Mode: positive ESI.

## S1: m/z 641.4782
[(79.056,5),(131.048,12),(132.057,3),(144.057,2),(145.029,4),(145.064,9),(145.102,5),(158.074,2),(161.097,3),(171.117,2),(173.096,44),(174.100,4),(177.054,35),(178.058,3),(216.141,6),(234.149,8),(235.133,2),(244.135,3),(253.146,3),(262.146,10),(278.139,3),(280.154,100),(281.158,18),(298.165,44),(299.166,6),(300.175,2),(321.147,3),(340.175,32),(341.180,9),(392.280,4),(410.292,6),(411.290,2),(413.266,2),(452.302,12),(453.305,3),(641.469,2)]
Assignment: Best ion formula, uncertain: C35H65N2O8+. RT 13.3 min.
Peak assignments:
  m/z 641.469 precursor
  m/z 452.302 C25H42NO6+ loss of C10H23NO2
  m/z 410.292 C23H40NO5+
  m/z 340.175 C17H26NO6+
  m/z 298.165 C15H24NO5+
  m/z 280.154 C15H22NO4+
  m/z 262.146 C18H18N2+•
  m/z 234.149 C14H20NO2+
  m/z 177.054 C10H9O3+
  m/z 173.096 C12H13O+
  m/z 145.102 C11H13+
  m/z 145.029 C9H5O2+

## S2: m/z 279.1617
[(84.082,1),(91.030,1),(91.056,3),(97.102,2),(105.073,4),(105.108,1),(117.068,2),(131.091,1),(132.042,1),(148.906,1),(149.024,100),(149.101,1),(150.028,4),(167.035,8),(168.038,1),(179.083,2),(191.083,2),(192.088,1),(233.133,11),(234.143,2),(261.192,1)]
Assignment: Likely formula C16H22O4 ([M+H]+, ion C16H23O4+). Class: Benzene and substituted derivatives. A better scan would help confirm this. RT 13.4 min.
Candidates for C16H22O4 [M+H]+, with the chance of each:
  Dibutyl phthalate, CCCCOC(=O)c1ccccc1C(=O)OCCCC (9%)
  Diisobutyl phthalate, CC(C)COC(=O)c1ccccc1C(=O)OCC(C)C (4%)
  Octyl hydrogen phthalate, CCCCCCCCOC(=O)c1ccccc1C(=O)O (3%)
  none of these (84%)
Peak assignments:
  m/z 149.024 C8H5O3+ loss of C8H18O

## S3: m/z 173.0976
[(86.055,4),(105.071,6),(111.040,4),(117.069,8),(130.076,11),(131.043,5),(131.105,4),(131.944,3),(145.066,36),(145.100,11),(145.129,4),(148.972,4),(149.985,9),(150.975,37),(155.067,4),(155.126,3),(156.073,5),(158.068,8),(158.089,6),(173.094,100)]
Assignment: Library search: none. Formula: undetermined. Mass differences fit CO to 145.100, C2H4 to 145.066. RT 13.4 min.

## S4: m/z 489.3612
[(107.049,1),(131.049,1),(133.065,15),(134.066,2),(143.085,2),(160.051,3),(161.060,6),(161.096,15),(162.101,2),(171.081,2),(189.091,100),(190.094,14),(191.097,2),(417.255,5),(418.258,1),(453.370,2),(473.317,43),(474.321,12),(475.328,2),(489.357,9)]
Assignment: Best ion formula, uncertain: C30H49O5+. RT 13.6 min.
Peak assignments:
  m/z 489.357 precursor
  m/z 189.091 C12H13O2+
  m/z 161.096 C11H13O+
  m/z 161.060 C10H9O2+
  m/z 133.065 C9H9O+

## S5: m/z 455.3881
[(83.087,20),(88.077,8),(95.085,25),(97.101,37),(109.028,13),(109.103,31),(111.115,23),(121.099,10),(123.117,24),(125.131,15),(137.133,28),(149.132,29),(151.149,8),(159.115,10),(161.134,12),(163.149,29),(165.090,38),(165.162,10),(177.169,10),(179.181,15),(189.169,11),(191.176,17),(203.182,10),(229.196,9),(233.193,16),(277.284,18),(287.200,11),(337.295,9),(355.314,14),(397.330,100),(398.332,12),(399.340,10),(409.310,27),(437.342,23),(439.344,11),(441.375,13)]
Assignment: The ion is C26H51N2O4+. Another ion of the same compound would help confirm this. RT 13.6 min.

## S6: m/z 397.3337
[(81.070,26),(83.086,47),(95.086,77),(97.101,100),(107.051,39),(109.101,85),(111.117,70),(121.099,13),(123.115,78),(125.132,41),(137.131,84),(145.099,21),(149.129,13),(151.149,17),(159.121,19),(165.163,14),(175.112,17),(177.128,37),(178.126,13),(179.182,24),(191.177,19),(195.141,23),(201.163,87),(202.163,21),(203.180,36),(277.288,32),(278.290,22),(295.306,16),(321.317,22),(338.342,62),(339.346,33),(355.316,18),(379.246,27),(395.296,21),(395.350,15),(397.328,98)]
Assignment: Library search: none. Candidate ion formulas, none certain: C24H45O4+ (score 0.55, explains 54%). The first would be C24H44O4 as [M+H]+. Assuming C24H45O4+: main product ions: 277.288 C20H37+, 201.163 C15H21+, 175.112 C12H15O+, 151.149 C11H19+, 125.132 C9H17+, 111.117 C8H15+, 109.101 C8H13+, 97.101 C7H13+, 95.086 C7H11+, 83.086 C6H11+, 81.070 C6H9+. RT 13.6 min.

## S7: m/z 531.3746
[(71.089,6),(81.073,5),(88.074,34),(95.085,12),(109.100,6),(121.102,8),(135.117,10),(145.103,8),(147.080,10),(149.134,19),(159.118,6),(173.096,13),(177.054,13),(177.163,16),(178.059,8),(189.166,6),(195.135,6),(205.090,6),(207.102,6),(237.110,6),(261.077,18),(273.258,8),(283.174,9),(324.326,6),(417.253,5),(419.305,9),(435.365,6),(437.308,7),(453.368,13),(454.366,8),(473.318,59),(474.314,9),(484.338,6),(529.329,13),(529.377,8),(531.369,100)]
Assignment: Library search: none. Formula: undetermined. Small ions: 95.085 C7H11+. RT 13.6 min.

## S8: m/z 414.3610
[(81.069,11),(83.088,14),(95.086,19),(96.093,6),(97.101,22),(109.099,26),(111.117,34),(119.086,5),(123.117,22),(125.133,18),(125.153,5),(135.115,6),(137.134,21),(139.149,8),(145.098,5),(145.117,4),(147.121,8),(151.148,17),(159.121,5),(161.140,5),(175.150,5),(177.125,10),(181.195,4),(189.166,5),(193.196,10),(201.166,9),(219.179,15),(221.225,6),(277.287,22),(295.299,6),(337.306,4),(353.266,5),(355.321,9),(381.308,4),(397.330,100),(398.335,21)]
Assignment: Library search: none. Candidate ion formulas, none certain: C24H48NO4+ (score 0.56, explains 42%). Assuming C24H48NO4+: peaks explained: 397.330 C24H45O4+, 355.321 C22H43O3+, 295.299 C20H39O+, 221.225 C16H29+, 181.195 C13H25+, 151.148 C11H19+, 125.133 C9H17+, 119.086 C9H11+, 111.117 C8H15+, 97.101 C7H13+, 95.086 C7H11+, 81.069 C6H9+. Mass differences fit NH3 to 397.330. RT 13.6 min.

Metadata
Sample origin: Euphorbia hyssopifolia
Acquired on: Maxis II q-TOF
Preparation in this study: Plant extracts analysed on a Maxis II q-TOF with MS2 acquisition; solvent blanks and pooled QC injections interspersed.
Material: stem
Project: Various plant parts
Keywords: Euphorbia, LC-MS
Accession: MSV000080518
